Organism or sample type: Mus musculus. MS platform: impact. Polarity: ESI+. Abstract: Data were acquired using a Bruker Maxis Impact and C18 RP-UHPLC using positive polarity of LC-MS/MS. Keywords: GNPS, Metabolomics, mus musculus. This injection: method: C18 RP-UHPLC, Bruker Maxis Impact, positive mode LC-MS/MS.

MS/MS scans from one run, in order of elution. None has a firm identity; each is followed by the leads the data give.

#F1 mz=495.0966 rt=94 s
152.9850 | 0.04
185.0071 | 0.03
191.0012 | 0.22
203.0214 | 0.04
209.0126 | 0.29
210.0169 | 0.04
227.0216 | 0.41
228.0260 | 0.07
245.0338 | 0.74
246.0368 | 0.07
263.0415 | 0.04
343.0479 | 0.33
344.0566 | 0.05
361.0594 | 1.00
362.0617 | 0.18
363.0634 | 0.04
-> Ranked ion formulas (unconfirmed): C23H19N4O7S+ (100% of fragment height). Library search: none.

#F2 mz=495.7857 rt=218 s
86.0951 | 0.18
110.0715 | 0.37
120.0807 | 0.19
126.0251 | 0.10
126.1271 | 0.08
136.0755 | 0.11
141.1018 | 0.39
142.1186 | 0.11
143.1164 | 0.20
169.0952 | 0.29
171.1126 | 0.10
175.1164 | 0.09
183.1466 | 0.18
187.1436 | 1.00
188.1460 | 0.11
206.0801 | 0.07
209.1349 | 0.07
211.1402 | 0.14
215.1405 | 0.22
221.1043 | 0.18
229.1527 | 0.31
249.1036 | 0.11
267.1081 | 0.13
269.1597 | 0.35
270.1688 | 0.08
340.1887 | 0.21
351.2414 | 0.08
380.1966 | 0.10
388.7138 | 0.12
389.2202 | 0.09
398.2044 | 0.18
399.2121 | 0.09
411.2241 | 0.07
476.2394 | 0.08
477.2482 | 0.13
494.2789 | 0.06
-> Fragments with one fitting formula: 171.1126 C8H15N2O2+, 141.1018 C7H13N2O+, 136.0755 C8H10NO+, 126.1271 C8H16N+, 120.0807 C8H10N+. Formula: undetermined. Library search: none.

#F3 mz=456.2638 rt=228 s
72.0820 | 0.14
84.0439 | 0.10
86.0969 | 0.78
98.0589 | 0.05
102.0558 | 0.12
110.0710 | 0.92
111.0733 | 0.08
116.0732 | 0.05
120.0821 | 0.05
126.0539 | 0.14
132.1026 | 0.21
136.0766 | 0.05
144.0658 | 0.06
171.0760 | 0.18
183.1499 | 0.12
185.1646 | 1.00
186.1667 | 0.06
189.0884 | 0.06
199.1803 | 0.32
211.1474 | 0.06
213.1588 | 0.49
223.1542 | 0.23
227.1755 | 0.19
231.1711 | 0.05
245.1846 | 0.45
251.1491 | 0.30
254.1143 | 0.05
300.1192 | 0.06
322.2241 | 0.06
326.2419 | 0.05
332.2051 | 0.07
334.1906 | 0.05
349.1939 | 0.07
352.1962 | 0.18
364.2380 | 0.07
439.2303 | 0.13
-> Fragments with one fitting formula: 171.0760 C7H11N2O3+, 144.0658 C6H10NO3+, 110.0710 C5H8N3+, 86.0969 C5H12N+, 84.0439 C4H6NO+. Ranked ion formulas (unconfirmed): C21H38N5O4S+ (79% of fragment height). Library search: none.

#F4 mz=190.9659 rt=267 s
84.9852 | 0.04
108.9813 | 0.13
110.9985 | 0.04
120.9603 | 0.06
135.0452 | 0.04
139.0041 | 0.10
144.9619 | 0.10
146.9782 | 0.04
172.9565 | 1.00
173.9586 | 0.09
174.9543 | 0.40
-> Best ion formula, uncertain: C7H5Cl2O2+. This spectrum alone may not be enough to confirm it.

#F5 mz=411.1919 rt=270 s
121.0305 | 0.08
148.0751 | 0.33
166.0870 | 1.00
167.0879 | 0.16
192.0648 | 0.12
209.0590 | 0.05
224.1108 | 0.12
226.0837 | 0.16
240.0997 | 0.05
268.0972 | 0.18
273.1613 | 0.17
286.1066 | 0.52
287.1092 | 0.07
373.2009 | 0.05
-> C23H27N2O5+; most likely C23H26N2O5 as [M+H]+. No structure assigned. Class: Benzene and substituted derivatives. Estimated probability 0.81.
Assigned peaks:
  286.1066 C16H16NO4+
  268.0972 C16H14NO3+
  226.0837 C11H14O5+•
  209.0590 C14H9O2+
  192.0648 C10H10NO3+
  166.0870 C9H12NO2+
  148.0751 C9H10NO+

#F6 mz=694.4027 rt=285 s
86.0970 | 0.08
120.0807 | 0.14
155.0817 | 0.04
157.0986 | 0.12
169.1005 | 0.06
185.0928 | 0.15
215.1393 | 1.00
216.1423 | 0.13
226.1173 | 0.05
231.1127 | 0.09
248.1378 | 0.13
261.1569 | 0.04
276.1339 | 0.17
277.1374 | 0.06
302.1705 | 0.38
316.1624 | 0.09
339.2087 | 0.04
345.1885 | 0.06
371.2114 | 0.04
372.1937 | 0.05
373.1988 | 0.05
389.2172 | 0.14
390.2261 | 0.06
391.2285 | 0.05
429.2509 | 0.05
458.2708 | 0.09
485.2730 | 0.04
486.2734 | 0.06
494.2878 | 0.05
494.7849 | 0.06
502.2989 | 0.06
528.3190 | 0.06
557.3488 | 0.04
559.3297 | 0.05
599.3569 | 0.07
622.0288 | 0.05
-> Fragments with one fitting formula: 169.1005 C13H13+, 120.0807 C8H10N+. Formula: undetermined. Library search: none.

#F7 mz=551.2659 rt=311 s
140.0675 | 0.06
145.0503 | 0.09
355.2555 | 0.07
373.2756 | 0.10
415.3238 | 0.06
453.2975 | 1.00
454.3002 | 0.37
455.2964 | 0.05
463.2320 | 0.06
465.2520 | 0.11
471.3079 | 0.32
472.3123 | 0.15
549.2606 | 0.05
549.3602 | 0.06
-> C27H44NaO8S+; most likely C27H44O8S as [M+Na]+. No structure assigned. Class: Steroids and steroid derivatives. Estimated probability 0.88.
Assigned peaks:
  471.3079 C27H44NaO5+ (loss of SO3)
  465.2520 C22H41O8S+ (loss of C5H3Na)
  463.2320 C20H40NaO8S+ (loss of C7H4)
  453.2975 C27H42NaO4+ (loss of H2O4S)
  373.2756 C21H41O3S+

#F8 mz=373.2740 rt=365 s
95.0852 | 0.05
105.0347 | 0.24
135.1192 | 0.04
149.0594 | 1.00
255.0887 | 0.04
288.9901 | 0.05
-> Best ion formula, uncertain: C24H37O3+. Estimated probability 0.85.
Assigned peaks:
  149.0594 C9H9O2+
  95.0852 C7H11+
Structure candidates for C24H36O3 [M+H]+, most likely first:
  CCCCCCOC1CCC2CC(c3ccc(C(=O)OC)cc3)CCC2C1 0.14
  none of these 0.86

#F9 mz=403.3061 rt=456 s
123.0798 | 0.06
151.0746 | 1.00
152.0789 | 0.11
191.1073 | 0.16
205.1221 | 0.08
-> Ranked ion formulas (unconfirmed): C22H43O6+ (67% of fragment height). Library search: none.
